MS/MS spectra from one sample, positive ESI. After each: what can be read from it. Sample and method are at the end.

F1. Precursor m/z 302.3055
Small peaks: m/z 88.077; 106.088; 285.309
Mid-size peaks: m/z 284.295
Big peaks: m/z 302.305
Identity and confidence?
Likely formula C18H39NO2 ([M+H]+, ion C18H40NO2+). Elutes at 385 s.

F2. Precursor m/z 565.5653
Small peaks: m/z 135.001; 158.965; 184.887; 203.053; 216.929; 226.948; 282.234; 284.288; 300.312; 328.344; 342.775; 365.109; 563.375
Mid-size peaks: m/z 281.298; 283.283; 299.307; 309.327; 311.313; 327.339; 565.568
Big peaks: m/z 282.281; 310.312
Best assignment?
Tentative composition C36H73N2O2+. A better scan would help confirm this. Elutes at 787 s.

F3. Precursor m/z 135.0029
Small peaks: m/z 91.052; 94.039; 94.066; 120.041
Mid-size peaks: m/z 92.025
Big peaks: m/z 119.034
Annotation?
No annotation. Elutes at 17 s.

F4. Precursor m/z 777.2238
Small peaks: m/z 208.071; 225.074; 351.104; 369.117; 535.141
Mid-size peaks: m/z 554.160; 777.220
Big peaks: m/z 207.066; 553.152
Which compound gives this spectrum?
[M+Na]+ of C34H42O19; a weak lead is COc1cc(C=CC(=O)OC2OC(COC3OC(CO)C(O)C(O)C3O)C(OC(=O)C=Cc3cc(OC)c(O)c(OC)c3)C(O)C2O)cc(OC)c1O or something close to it. Likely class: Cinnamic acids and derivatives. (p = 0.52). Elutes at 253 s.
Annotated peaks: 777.220 C34H42NaO19+ (precursor); 554.160 C23H31NaO14+•; 351.104 C15H20NaO8+; 207.066 C11H11O4+
Structure candidates for C34H42O19 [M+Na]+, most likely first: 1,2-Disinapoylgentiobiose, COc1cc(C=CC(=O)OC2OC(COC3OC(CO)C(O)C(O)C3O)C(O)C(O)C2OC(=O)C=Cc2cc(OC)c(O)c(OC)c2)cc(OC)c1O: 0.21; Sibiricose A4, COc1cc(C=CC(=O)OC2C(CO)OC(OC3(CO)OC(CO)C(O)C3OC(=O)C=Cc3cc(OC)c(O)c(OC)c3)C(O)C2O)cc(OC)c1O: 0.07; COc1cc(C=CC(=O)OCC2OC(OCC3OC(OC(=O)C=Cc4cc(OC)c(O)c(OC)c4)C(O)C(O)C3O)C(O)C(O)C2O)cc(OC)c1O: 0.06; COc1cc(C=CC(=O)OC2OC(COC3OC(CO)C(O)C(O)C3O)C(OC(=O)C=Cc3cc(OC)c(O)c(OC)c3)C(O)C2O)cc(OC)c1O: 0.04; 3',6-Disinapoylsucrose, COc1cc(C=CC(=O)OCC2OC(OC3(CO)OC(CO)C(O)C3OC(=O)C=Cc3cc(OC)c(O)c(OC)c3)C(O)C(O)C2O)cc(OC)c1O: 0.04; not listed: 0.58

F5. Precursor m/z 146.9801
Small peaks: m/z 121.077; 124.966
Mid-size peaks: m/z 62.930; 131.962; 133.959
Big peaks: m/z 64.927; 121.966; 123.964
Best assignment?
Reads as inorganic or metal-containing ion. (p = 0.80). Elutes at 788 s.

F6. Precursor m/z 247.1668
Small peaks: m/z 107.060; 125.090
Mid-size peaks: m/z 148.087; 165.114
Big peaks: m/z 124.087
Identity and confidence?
Tentative composition C12H19N6+. (p = 0.74). Elutes at 789 s.
Annotated peaks: 165.114 C8H13N4+ (loss of C4H6N2); 148.087 C8H10N3+ (loss of C4H9N3); 124.087 C6H10N3+; 107.060 C6H7N2+

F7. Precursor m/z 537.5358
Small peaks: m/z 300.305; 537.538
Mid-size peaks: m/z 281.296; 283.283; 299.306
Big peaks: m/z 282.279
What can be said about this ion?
[M+H]+ of C34H68N2O2; a weak lead is N-[2-(hexadecanoylamino)ethyl]hexadecanamide, CCCCCCCCCCCCCCCC(=O)NCCNC(=O)CCCCCCCCCCCCCCC or something close to it. Likely class: Fatty Acyls. (p = 0.68). Elutes at 719 s.
Annotated peaks: 537.538 C34H69N2O2+ (precursor); 299.306 C18H39N2O+; 282.279 C18H36NO+; 281.296 C18H37N2+
Structure candidates for C34H68N2O2 [M+H]+, most likely first: N-[2-(hexadecanoylamino)ethyl]hexadecanamide, CCCCCCCCCCCCCCCC(=O)NCCNC(=O)CCCCCCCCCCCCCCC: 0.68; not listed: 0.32

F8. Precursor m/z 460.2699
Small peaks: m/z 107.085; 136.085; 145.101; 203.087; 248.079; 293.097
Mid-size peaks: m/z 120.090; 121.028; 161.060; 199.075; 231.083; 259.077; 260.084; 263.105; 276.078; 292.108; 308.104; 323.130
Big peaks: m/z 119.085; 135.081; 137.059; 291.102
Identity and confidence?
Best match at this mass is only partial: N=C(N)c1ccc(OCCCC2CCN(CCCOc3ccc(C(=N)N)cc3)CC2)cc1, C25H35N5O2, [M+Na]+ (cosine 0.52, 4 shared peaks). Fragments with one fitting formula: 145.101 C11H13+, 135.081 C9H11O+, 119.085 C9H11+, 107.085 C8H11+. Elutes at 379 s.

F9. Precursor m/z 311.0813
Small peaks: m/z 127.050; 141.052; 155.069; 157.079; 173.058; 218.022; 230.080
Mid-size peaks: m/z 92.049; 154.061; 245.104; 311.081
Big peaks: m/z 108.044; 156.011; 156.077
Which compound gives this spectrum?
[M+H]+ of C12H14N4O4S, probably Sulfadimethoxine, COc1cc(NS(=O)(=O)c2ccc(N)cc2)nc(OC)n1. Likely class: Benzene and substituted derivatives. (p = 0.79). Elutes at 262 s.
Annotated peaks: 311.081 C12H15N4O4S+ (precursor); 245.104 C12H13N4O2+ (loss of H2O2S); 218.022 C6H8N3O4S+ from *S(=O)(=O)Nc1cc(OC)nc(OC)n1; 156.077 C6H10N3O2+ from *Nc1cc(OC)nc(OC)n1; 156.011 C6H6NO2S+ from *S(=O)(=O)c1ccc(N)cc1; 154.061 C6H8N3O2+ from *Nc1cc(OC)nc(OC)n1; 108.044 C6H6NO+; 92.049 C6H6N+ from *c1ccc(N)cc1
Structure candidates for C12H14N4O4S [M+H]+, most likely first: Sulfadimethoxine, COc1cc(NS(=O)(=O)c2ccc(N)cc2)nc(OC)n1: 0.79; sulphamoprine, COc1cc(OC)nc(NS(=O)(=O)c2ccc(N)cc2)n1: 0.09; Sulfadoxine, COc1ncnc(NS(=O)(=O)c2ccc(N)cc2)c1OC: 0.05; not listed: 0.07

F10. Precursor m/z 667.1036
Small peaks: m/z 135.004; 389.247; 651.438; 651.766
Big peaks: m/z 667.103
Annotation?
Reads as inorganic or metal-containing ion. A better scan would help confirm this. (p = 0.78). Elutes at 699 s.

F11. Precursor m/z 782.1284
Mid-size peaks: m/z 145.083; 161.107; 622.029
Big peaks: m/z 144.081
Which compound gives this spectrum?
Fragments with one fitting formula: 161.107 C10H13N2+, 144.081 C10H10N+. Elutes at 73 s.

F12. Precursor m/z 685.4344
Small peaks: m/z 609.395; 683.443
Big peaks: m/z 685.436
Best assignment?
Ion formula C42H63NaO4P+; adduct and structure open. Another ion of the same compound would help confirm this. Elutes at 708 s.

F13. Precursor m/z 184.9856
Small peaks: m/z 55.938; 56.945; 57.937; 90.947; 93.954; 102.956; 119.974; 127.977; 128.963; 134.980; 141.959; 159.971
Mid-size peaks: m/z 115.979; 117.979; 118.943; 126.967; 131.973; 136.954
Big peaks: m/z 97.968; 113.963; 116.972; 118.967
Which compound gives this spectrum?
Reads as inorganic or metal-containing ion. (p = 0.80). Elutes at 795 s.

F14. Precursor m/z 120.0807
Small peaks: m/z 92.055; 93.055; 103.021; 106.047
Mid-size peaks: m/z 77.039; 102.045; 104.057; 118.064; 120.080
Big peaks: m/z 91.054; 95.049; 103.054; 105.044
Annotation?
Ion formula C8H10N+; adduct and structure open. A better scan would help confirm this. (p = 0.98). Elutes at 31 s.
Annotated peaks: 120.080 C8H10N+ (precursor); 103.054 C8H7+ (loss of NH3); 102.045 C8H6+•; 91.054 C7H7+ (loss of CH3N); 77.039 C6H5+ (loss of C2H5N)

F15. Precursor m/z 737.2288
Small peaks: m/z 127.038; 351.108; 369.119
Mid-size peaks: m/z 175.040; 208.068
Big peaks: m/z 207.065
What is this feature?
Likely formula C34H42O19 ([M+H-H2O]+, ion C34H41O18+). Likely class: Cinnamic acids and derivatives. (p = 0.95). Elutes at 268 s.
Annotated peaks: 369.119 C17H21O9+; 351.108 C17H19O8+; 207.065 C11H11O4+; 175.040 C10H7O3+
Structure candidates for C34H42O19 [M+H-H2O]+, most likely first: 1,2-Disinapoylgentiobiose, COc1cc(C=CC(=O)OC2OC(COC3OC(CO)C(O)C(O)C3O)C(O)C(O)C2OC(=O)C=Cc2cc(OC)c(O)c(OC)c2)cc(OC)c1O: 0.06; 3',6-Disinapoylsucrose, COc1cc(C=CC(=O)OCC2OC(OC3(CO)OC(CO)C(O)C3OC(=O)C=Cc3cc(OC)c(O)c(OC)c3)C(O)C(O)C2O)cc(OC)c1O: 0.06; COc1cc(C=CC(=O)OCC2OC(CO)(OC3OC(CO)C(O)C(OC(=O)C=Cc4cc(OC)c(O)c(OC)c4)C3O)C(O)C2O)cc(OC)c1O: 0.03; not listed: 0.85

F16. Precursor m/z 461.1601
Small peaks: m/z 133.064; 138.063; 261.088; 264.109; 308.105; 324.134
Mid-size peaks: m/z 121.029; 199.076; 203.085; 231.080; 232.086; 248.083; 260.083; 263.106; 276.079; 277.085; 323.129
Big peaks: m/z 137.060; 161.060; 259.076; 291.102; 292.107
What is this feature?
Likely formula C27H24O7 ([M+H]+, ion C27H25O7+). (p = 0.76). Elutes at 380 s.
Annotated peaks: 323.129 C20H19O4+; 291.102 C19H15O3+; 277.085 C18H13O3+; 276.079 C18H12O3+•; 263.106 C18H15O2+; 260.083 C18H12O2+•; 259.076 C18H11O2+; 248.083 C17H12O2+•; 231.080 C17H11O+; 203.085 C16H11+; 199.076 C13H11O2+; 161.060 C10H9O2+; 137.060 C8H9O2+; 121.029 C7H5O2+

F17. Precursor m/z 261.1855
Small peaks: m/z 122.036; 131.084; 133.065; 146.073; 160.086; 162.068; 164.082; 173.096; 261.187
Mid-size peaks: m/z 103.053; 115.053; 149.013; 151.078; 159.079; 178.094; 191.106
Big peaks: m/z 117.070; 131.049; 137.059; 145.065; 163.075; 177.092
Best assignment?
[M+H-H2O]+ of C17H26O3; best candidate, uncertain: Paradol, CCCCCCCC(=O)CCc1ccc(O)c(OC)c1. Likely class: Phenols. (p = 0.67). Elutes at 329 s.
Annotated peaks: 261.187 C17H25O2+ (precursor); 191.106 C12H15O2+ (loss of C5H10); 177.092 C11H13O2+ (loss of C6H12); 173.096 C12H13O+ (loss of C5H12O); 163.075 C10H11O2+ (loss of C7H14); 145.065 C10H9O+; 137.059 C8H9O2+; 133.065 C9H9O+; 131.049 C9H7O+; 117.070 C9H9+; 115.053 C9H7+; 103.053 C8H7+
Structure candidates for C17H26O3 [M+H-H2O]+, most likely first: Paradol, CCCCCCCC(=O)CCc1ccc(O)c(OC)c1: 0.67; not listed: 0.33

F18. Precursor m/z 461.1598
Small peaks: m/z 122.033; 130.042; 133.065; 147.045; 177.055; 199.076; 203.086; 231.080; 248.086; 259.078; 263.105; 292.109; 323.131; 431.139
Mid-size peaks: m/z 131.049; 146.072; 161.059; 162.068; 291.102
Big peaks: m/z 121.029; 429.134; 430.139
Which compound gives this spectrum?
Likely formula C27H24O7 ([M+H]+, ion C27H25O7+). (p = 0.86). Elutes at 350 s.
Annotated peaks: 429.134 C26H21O6+ (loss of CH4O); 291.102 C19H15O3+; 263.105 C18H15O2+; 231.080 C17H11O+; 203.086 C16H11+; 177.055 C10H9O3+; 162.068 C10H10O2+•; 161.059 C10H9O2+; 147.045 C9H7O2+; 146.072 C10H10O+•; 133.065 C9H9O+; 131.049 C9H7O+; 121.029 C7H5O2+

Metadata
Source given for the study: food metagenome
Mass spectrometer: maXis
Method: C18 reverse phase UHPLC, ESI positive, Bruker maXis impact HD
Extract: ethanol-water (19:1)
Setting: solid material, frozen
Food category: food_source_plant
Material: Vegetables_pickled
Project: GFOP - Food - Beverage - Data set 1
